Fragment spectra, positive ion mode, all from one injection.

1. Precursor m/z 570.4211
up to 8%: 85.102 87.045 95.086 177.112 371.228. 8 to 33%: 89.060 [C4H9O2+] 133.086. over 33%: 227.201 [C14H27O2+].
Interpretation: Likely CCCCCCCCCCCC(=O)OCCOCCOCCOCCOCCOCCOCCOCCO or a close isomer (C28H56O10, [M+NH4]+). Likely class: Fatty Acyls. Retention time: 10.9 min.
Structure candidates for C28H56O10 [M+NH4]+, most likely first: CCCCCCCCCCCC(=O)OCCOCCOCCOCCOCCOCCOCCOCCO: 0.74; not listed: 0.26

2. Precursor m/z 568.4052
up to 8%: 81.070 93.070 95.086 107.086 109.101 119.086 121.102 133.101 145.101 173.133 249.128 327.174 447.215 551.277. 8 to 33%: 103.039 [C4H7O3+] 105.070 [C8H9+] 405.221. over 33%: 87.045 [C4H7O2+] 227.201 [C14H27O2+] 255.232 [C16H31O2+].
Interpretation: Tentatively CCCCCCCCCCCC(=O)OCCOCCOCCOCCOCCOCCOCCC(=O)OC or a related isomer (C28H54O10, [M+NH4]+). Retention time: 10.9 min.
Structure candidates for C28H54O10 [M+NH4]+, most likely first: CCCCCCCCCCCC(=O)OCCOCCOCCOCCOCCOCCOCCC(=O)OC: 0.07; CCCCCCCCCCCC(=O)OCCOCCOCCOCCOCCOCCOCCOC(C)=O: 0.05; not listed: 0.88

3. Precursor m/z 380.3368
up to 8%: 97.102 107.071 [C4H11O3+] 151.096 [C6H15O4+] 257.248. 8 to 33%: 85.102 [C6H13+] 177.112 363.311 [C20H43O5+ loss of NH3]. over 33%: 89.060 133.086 195.123 [C8H19O5+].
Interpretation: Likely 3,6,9,12-Tetraoxatetracosan-1-ol, CCCCCCCCCCCCOCCOCCOCCOCCO or a close isomer (C20H42O5, [M+NH4]+). Likely class: Organooxygen compounds. Retention time: 10.9 min.
Structure candidates for C20H42O5 [M+NH4]+, most likely first: 3,6,9,12-Tetraoxatetracosan-1-ol, CCCCCCCCCCCCOCCOCCOCCOCCO: 0.83; 2-[2-[2-[2-(3-methylundecoxy)ethoxy]ethoxy]ethoxy]ethanol, CCCCCCCCC(C)CCOCCOCCOCCOCCO: 0.06; not listed: 0.11

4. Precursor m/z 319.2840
up to 8%: 81.071 [C6H9+] 83.086 [C6H11+] 93.070 [C7H9+] 97.102 [C7H13+] 105.071 [C8H9+] 107.071 [C4H11O3+] 107.086 [C8H11+] 109.102 [C8H13+] 119.086 [C9H11+] 121.102 123.081 123.117 [C9H15+] 131.086 133.101 135.117 [C10H15+] 145.101 147.117 [C11H15+] 159.117 189.128 259.206 283.206 287.201 301.216. 8 to 33%: 85.102 [C6H13+] 95.086 [C7H11+] 133.086 151.097 [C6H15O4+]. over 33%: 89.060.
Interpretation: Likely Triethylene Glycol Monododecyl Ether, CCCCCCCCCCCCOCCOCCOCCO or a close isomer (C18H38O4, [M+H]+). Likely class: Organooxygen compounds. Retention time: 10.9 min.
Structure candidates for C18H38O4 [M+H]+, most likely first: Triethylene Glycol Monododecyl Ether, CCCCCCCCCCCCOCCOCCOCCO: 0.76; not listed: 0.24

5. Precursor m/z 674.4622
up to 8%: 101.060 [C5H9O2+] 159.080 161.081 [C7H13O4+] 205.122 379.248 [C22H35O5+] 545.311 [C31H45O8+] 583.364. 8 to 33%: 83.050 [C5H7O+] 107.049 [C7H7O+ hydroxybenzyl] 149.060 [C9H9O2+] 163.112 [C11H15O+] 219.174 [C15H23O+] 433.186 [C23H29O8+] 471.238 489.248 [C27H37O8+] 527.300. over 33%: 267.123 [C14H19O5+] 323.185 [C18H27O5+] 415.175.
Interpretation: Likely CC(C)(C)c1cc(CCC(=O)OCC(CO)(CO)COC(=O)CCc2cc(C(C)(C)C)c(O)c(C(C)(C)C)c2)cc(C(C)(C)C)c1O (C39H60O8, [M+NH4]+). Likely class: Benzene and substituted derivatives. Retention time: 10.9 min.
Structure candidates for C39H60O8 [M+NH4]+, most likely first: CC(C)(C)c1cc(CCC(=O)OCC(CO)(CO)COC(=O)CCc2cc(C(C)(C)C)c(O)c(C(C)(C)C)c2)cc(C(C)(C)C)c1O: 0.77; not listed: 0.23

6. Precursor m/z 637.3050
up to 8%: 91.055 105.070 119.085 133.101 141.070 159.080 161.132 175.016 227.046 295.109 413.056. 8 to 33%: 83.050 [C5H7O+] 147.117 [C11H15+] 239.047 [C11H12O4P+] 393.086 [C15H23O8P2+] 469.118 [C21H27O8P2+] 637.301 [C33H51O8P2+ precursor]. over 33%: 337.024 [C11H15O8P2+] 525.180 [C25H35O8P2+] 581.243 [C29H43O8P2+ loss of C4H8].
Interpretation: Tentatively CC(C)(C)c1ccc(OP2(=O)OCC3(CO2)COP(=O)(Oc2ccc(C(C)(C)C)cc2C(C)(C)C)OC3)c(C(C)(C)C)c1 (C33H50O8P2, [M+H]+). Retention time: 11.0 min.
Structure candidates for C33H50O8P2 [M+H]+, most likely first: CC(C)(C)c1ccc(OP2(=O)OCC3(CO2)COP(=O)(Oc2ccc(C(C)(C)C)cc2C(C)(C)C)OC3)c(C(C)(C)C)c1: 0.64; not listed: 0.36

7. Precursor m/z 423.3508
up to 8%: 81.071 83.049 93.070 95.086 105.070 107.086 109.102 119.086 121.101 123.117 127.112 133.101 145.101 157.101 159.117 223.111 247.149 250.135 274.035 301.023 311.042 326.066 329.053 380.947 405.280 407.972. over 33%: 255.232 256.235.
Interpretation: Ion formula probably C22H48NO6+. What was isolated is the M+1 isotope of that ion. Retention time: 11.0 min.

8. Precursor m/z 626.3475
up to 8%: 79.055 91.058 95.049 95.086 103.055 107.086 133.102 161.081 223.064 223.112 225.043 249.127 [C18H17O+] 255.231 [C16H31O2+] 285.010 299.062 301.159 327.174 [C24H23O+] 355.070 359.027 371.102 401.197 [C23H29O6+] 609.314. 8 to 33%: 405.222 [C30H29O+] 505.259 [C31H37O6+]. over 33%: 105.070 [C8H9+] 117.055 [C5H9O3+].
Interpretation: Ion formula probably C39H48NO6+. Retention time: 11.0 min.

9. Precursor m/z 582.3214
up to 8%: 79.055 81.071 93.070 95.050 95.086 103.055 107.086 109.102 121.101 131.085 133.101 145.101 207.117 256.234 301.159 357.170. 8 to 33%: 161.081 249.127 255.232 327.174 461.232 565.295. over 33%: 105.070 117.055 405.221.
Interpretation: Tentative formulas, best first: C37H44NO5+ (95% of fragment height); C29H48N3O7S+ (95% of fragment height). Under C37H44NO5+: peaks explained: 565.295 C37H41O5+, 461.232 C29H33O5+, 405.221 C30H29O+, 357.170 C21H25O5+, 327.174 C24H23O+, 301.159 C22H21O+, 255.232 C16H31O2+, 249.127 C18H17O+, 207.117 C16H15+, 161.081 C7H13O4+, 117.055 C5H9O3+, 105.070 C8H9+. Losses from the precursor: NH3 to 565.295. Retention time: 11.1 min.

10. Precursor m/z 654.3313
up to 8%: 81.070 91.055 105.070 107.086 109.102 133.102 159.080 185.154 [C11H21O2+] 227.201 239.047 [C11H12O4P+] 413.057. 8 to 33%: 83.050 [C5H7O+] 147.117 [C11H15+] 171.138 [C10H19O2+] 393.086 [C15H23O8P2+] 469.118 [C21H27O8P2+]. over 33%: 337.023 [C11H15O8P2+] 525.180 [C25H35O8P2+] 581.243 [C29H43O8P2+ loss of C4H11N] 637.306 [C33H51O8P2+ loss of NH3].
Interpretation: Tentatively CC(C)(C)c1ccc(OP2(=O)OCC3(CO2)COP(=O)(Oc2ccc(C(C)(C)C)cc2C(C)(C)C)OC3)c(C(C)(C)C)c1 (C33H50O8P2, [M+NH4]+). Likely class: Organic phosphoric acids and derivatives. Retention time: 11.1 min.
Structure candidates for C33H50O8P2 [M+NH4]+, most likely first: CC(C)(C)c1ccc(OP2(=O)OCC3(CO2)COP(=O)(Oc2ccc(C(C)(C)C)cc2C(C)(C)C)OC3)c(C(C)(C)C)c1: 0.65; not listed: 0.35

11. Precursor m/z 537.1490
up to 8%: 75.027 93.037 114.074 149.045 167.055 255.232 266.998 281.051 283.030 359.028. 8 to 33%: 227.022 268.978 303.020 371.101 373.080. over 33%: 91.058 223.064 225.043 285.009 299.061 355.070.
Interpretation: Reads as siloxane background ion. Retention time: 11.1 min.

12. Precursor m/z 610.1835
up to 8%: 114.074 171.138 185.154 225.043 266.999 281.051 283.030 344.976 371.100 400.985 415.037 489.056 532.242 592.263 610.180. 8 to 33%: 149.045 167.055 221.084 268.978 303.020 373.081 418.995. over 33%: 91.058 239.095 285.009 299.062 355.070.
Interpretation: Reads as siloxane background ion. Retention time: 11.1 min.

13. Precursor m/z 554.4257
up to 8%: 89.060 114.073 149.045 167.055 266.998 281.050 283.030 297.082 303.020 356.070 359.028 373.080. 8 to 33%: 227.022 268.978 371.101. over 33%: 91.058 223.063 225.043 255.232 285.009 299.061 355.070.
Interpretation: Reads as siloxane background ion. Retention time: 11.2 min.

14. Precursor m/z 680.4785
up to 8%: 81.070 89.060 95.086 101.060 107.086 109.102 121.101 133.086 133.101 147.117 199.133 227.200 259.155. 8 to 33%: 215.128 327.078 [C18H16O4P+] 383.140 [C22H24O4P+] 663.454 [C42H64O4P+ loss of NH3]. over 33%: 255.232 439.203 [C26H32O4P+] 495.266 [C30H40O4P+] 551.329 [C34H48O4P+] 607.391 [C38H56O4P+ loss of C4H11N].
Interpretation: Likely Tris(2,4-di-tert-butylphenyl)phosphate, CC(C)(C)c1ccc(OP(=O)(Oc2ccc(C(C)(C)C)cc2C(C)(C)C)Oc2ccc(C(C)(C)C)cc2C(C)(C)C)c(C(C)(C)C)c1 (C42H63O4P, [M+NH4]+). Likely class: Organic phosphoric acids and derivatives. Retention time: 11.2 min.
Structure candidates for C42H63O4P [M+NH4]+, most likely first: Tris(2,4-di-tert-butylphenyl)phosphate, CC(C)(C)c1ccc(OP(=O)(Oc2ccc(C(C)(C)C)cc2C(C)(C)C)Oc2ccc(C(C)(C)C)cc2C(C)(C)C)c(C(C)(C)C)c1: 0.80; not listed: 0.20

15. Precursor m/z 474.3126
up to 8%: 474.313 [C28H45NO3P+ precursor]. 8 to 33%: 418.250 [C24H37NO3P+ loss of C4H8]. over 33%: 250.062 [C12H13NO3P+] 306.125 [C16H21NO3P+] 362.188 [C20H29NO3P+].
Interpretation: Ion formula probably C28H45NO3P+. Likely class: Benzene and substituted derivatives. Retention time: 11.2 min.
Structure candidates for C28H44NO3P [M+H]+, most likely first: CC(C)(C)c1ccc(OP(N)(=O)Oc2ccc(C(C)(C)C)cc2C(C)(C)C)c(C(C)(C)C)c1 (in silico): 0.18; not listed: 0.82

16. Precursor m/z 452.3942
up to 8%: 83.086 85.102 [C6H13+] 97.102 107.071 151.096 [C6H15O4+] 435.368 [C24H51O6+ loss of NH3]. 8 to 33%: 177.112 195.123 [C8H19O5+]. over 33%: 89.060 133.086 239.149 [C10H23O6+].
Interpretation: Likely CCCCCCCCCCCCCCOCCOCCOCCOCCOCCO or a close isomer (C24H50O6, [M+NH4]+). Likely class: Organooxygen compounds. Retention time: 11.2 min.
Structure candidates for C24H50O6 [M+NH4]+, most likely first: CCCCCCCCCCCCCCOCCOCCOCCOCCOCCO: 0.74; not listed: 0.26

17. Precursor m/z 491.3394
8 to 33%: 250.063 [C12H13NO3P+] 474.313 [C28H45NO3P+ loss of NH3]. over 33%: 306.125 [C16H21NO3P+] 362.188 [C20H29NO3P+] 418.250 [C24H37NO3P+ loss of C4H11N].
Interpretation: Ion formula probably C28H48N2O3P+. Another ion of the same compound would help confirm this. Retention time: 11.2 min.

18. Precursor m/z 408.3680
up to 8%: 83.086 97.102 107.071 [C4H11O3+] 165.018. 8 to 33%: 85.102 [C6H13+] 151.096 [C6H15O4+] 177.112 391.342 [C22H47O5+ loss of NH3]. over 33%: 89.060 133.086 195.123 [C8H19O5+].
Interpretation: Tentatively 2-[2-[2-(2-tetradecoxyethoxy)ethoxy]ethoxy]ethanol, CCCCCCCCCCCCCCOCCOCCOCCOCCO or a related isomer (C22H46O5, [M+NH4]+). Likely class: Organooxygen compounds. Retention time: 11.2 min.
Structure candidates for C22H46O5 [M+NH4]+, most likely first: 2-[2-[2-(2-tetradecoxyethoxy)ethoxy]ethoxy]ethanol, CCCCCCCCCCCCCCOCCOCCOCCOCCO: 0.69; not listed: 0.31

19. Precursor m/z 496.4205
up to 8%: 81.070 83.086 87.045 95.086 [C7H11+] 97.102 [C7H13+] 107.086 109.102 111.117 117.091 121.102 195.122 285.278. 8 to 33%: 85.102 [C6H13+] 177.112 236.237 [C16H30N+] 239.149 [C10H23O6+] 283.175 [C12H27O7+] 479.394 [C26H55O7+ loss of NH3]. over 33%: 89.060 133.086.
Interpretation: Likely formula C26H54O7 ([M+NH4]+, ion C26H58NO7+). Retention time: 11.2 min.
Structure candidates for C26H54O7 [M+NH4]+, most likely first: 3,6,9,12,15,18-Hexaoxadotriacontan-1-ol, CCCCCCCCCCCCCCOCCOCCOCCOCCOCCOCCO: 0.30; CCCCCCCCCCCCC(C)OCCOCCOCCOCCOCCOCCO (in silico): 0.07; not listed: 0.63

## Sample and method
Source given for the study: environmental samples
Mass spectrometer: Q Exactive
Preparation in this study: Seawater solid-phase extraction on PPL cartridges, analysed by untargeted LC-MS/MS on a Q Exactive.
Extract: PPL solid-phase extraction
Material: coastal sea water DOM
Study: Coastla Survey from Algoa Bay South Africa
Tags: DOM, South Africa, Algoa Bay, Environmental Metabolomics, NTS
